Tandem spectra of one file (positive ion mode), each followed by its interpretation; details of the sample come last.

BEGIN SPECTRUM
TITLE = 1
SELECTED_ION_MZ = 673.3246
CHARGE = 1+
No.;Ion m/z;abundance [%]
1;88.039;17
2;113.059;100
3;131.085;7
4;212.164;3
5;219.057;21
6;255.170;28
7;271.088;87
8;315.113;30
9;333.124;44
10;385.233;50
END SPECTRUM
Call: By mass alone: 131.085 C10H11+, 113.059 C6H9O2+, 88.039 C3H6NO2+. RT 4.8 min.

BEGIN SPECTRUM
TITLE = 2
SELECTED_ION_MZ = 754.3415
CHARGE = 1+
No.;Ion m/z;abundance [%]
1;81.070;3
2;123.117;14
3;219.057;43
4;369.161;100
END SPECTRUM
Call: Tentative formulas, best first: C33H57NO16P+ (score 0.35, explains 100%). By mass alone: 123.117 C9H15+. RT 4.6 min.

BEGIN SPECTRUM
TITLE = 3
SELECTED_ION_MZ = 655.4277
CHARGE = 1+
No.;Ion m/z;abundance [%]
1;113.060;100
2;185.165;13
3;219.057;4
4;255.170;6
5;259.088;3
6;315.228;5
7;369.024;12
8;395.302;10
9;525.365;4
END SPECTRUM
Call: Tentative formulas, best first: C33H59N4O9+ (score 0.44, explains 88%). By mass alone: 113.060 C6H9O2+. RT 5.2 min.

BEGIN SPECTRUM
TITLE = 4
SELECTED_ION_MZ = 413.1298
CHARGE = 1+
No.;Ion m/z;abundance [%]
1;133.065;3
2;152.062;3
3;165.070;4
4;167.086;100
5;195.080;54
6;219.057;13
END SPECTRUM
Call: Tentative formulas, best first: C27H22ClO2+ (score 0.62, explains 100%); C16H21N4O9+ (score 0.15, explains 96%). Under C27H22ClO2+: main product ions: 219.057 C13H12ClO+, 195.080 C14H11O+, 167.086 C13H11+. RT 4.9 min.

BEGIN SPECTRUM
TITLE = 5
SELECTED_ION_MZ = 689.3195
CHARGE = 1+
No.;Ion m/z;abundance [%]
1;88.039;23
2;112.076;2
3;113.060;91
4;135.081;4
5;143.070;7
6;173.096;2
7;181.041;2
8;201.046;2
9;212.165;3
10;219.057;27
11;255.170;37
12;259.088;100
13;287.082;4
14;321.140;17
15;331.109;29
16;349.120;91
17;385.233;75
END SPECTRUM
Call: By mass alone: 143.070 C7H11O3+, 113.060 C6H9O2+, 88.039 C3H6NO2+. RT 4.6 min.

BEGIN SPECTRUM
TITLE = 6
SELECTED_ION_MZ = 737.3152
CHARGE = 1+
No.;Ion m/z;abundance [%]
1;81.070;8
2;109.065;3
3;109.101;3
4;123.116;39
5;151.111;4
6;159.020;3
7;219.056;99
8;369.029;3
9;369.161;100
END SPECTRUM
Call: The ion at 369.161 would be the monomer if this is a proton-bound dimer. Tentative formulas, best first: C33H54O16P+ (score 0.13, explains 100%). By mass alone: 123.116 C9H15+, 81.070 C6H9+. RT 4.7 min.

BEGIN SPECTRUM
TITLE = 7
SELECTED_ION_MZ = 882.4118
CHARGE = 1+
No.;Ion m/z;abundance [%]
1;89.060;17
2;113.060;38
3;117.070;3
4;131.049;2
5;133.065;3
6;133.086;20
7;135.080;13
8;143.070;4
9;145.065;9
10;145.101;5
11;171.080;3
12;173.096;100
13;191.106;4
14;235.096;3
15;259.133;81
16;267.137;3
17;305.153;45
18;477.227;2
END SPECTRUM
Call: Tentative composition C43H64NO18+. Estimated probability 0.57. RT 5.1 min.

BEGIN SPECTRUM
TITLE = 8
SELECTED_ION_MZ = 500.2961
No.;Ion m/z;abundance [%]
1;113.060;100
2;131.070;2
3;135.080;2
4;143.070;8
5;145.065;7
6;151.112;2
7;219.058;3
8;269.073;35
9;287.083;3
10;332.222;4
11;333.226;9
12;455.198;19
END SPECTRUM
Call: By mass alone: 143.070 C7H11O3+, 113.060 C6H9O2+. RT 4.9 min.

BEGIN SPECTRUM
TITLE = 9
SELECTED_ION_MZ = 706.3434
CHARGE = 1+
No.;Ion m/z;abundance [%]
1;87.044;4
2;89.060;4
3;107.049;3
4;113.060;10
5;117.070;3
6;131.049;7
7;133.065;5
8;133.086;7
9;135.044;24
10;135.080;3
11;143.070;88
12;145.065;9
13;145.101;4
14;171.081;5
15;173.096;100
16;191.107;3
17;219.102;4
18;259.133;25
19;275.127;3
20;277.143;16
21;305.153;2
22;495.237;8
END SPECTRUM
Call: Tentative composition C36H52NO13+. This ion alone may not settle the call. Estimated probability 0.52. RT 5.3 min.

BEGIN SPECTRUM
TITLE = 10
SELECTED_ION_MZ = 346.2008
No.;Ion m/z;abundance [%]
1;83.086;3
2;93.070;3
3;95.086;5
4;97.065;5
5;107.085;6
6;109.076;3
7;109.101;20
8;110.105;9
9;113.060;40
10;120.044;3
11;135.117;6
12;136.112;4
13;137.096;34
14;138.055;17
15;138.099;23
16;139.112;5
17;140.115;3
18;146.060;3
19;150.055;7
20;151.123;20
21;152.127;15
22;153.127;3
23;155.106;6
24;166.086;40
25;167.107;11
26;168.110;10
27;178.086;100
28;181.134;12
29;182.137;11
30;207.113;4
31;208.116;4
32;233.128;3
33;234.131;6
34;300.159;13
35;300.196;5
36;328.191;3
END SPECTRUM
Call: Fragment formulas: 178.086 C10H12NO2+, 166.086 C9H12NO2+, 138.055 C7H8NO2+, 137.096 C9H13O+, 113.060 C6H9O2+, 109.101 C8H13+. Tentative composition C20H28NO4+. Estimated probability 0.79. RT 4.8 min.

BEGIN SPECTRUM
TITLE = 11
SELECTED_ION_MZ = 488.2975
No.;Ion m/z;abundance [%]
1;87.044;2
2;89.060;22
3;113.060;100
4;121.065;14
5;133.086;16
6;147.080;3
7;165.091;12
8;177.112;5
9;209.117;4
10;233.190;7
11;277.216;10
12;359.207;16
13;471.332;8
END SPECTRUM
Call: Tentative formulas, best first: C21H47NO9P+ (score 0.40, explains 92%). By mass alone: 133.086 C6H13O3+, 113.060 C6H9O2+, 89.060 C4H9O2+. Possible markers: 133.086 (polyethylene glycol unit), 89.060 (polyethylene glycol unit). RT 5.3 min.

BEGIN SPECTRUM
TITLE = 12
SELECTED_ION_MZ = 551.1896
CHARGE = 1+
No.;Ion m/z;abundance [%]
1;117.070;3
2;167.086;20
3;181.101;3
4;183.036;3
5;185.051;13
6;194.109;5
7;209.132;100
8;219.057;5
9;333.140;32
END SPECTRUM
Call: Tentative formulas, best first: C23H36O13P+ (score 0.13, explains 100%). RT 5.1 min.

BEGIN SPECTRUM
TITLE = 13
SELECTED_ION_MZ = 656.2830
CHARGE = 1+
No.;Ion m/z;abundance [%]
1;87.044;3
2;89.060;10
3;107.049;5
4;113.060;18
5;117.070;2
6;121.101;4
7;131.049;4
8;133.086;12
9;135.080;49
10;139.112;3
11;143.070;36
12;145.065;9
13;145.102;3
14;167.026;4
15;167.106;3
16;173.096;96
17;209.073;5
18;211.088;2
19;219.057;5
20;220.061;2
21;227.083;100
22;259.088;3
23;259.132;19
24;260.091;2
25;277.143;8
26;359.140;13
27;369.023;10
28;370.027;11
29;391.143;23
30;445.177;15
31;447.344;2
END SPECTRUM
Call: By mass alone: 143.070 C7H11O3+, 135.080 C9H11O+, 113.060 C6H9O2+. RT 5.0 min.

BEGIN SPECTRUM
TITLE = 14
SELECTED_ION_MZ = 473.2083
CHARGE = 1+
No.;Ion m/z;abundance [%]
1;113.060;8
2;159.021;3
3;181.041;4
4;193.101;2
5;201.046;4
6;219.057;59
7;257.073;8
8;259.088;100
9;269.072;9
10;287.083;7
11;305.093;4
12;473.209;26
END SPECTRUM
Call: Tentative formulas, best first: C26H34O6P+ (score 0.64, explains 100%). By mass alone: 113.060 C6H9O2+. RT 4.7 min.

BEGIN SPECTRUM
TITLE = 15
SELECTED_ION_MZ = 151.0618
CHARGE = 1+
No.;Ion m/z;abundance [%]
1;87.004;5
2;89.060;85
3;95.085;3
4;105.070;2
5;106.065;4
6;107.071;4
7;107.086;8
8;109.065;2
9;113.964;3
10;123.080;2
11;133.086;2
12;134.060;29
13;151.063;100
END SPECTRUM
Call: By mass alone: 89.060 C4H9O2+. Possible markers: 89.060 (polyethylene glycol unit). RT 5.0 min.

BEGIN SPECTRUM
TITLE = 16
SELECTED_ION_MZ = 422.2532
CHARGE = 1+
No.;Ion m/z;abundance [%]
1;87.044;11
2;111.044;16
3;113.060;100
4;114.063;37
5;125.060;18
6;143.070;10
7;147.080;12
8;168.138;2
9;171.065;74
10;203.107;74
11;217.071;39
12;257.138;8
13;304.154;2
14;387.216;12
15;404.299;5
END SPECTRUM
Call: Main product ions: 171.065 C8H11O4+, 113.060 C6H9O2+. Tentative composition C23H36NO6+. Estimated probability 0.81. RT 4.6 min.

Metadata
Organism or sample type: Homo sapiens
Instrument: Q Exactive
Preparation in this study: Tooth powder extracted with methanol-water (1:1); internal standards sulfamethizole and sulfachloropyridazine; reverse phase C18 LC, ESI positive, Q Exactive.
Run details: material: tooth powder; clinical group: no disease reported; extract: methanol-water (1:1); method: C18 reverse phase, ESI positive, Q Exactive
Project: phase2 1000 teeth
Keywords: Teeth, Stains
Accession: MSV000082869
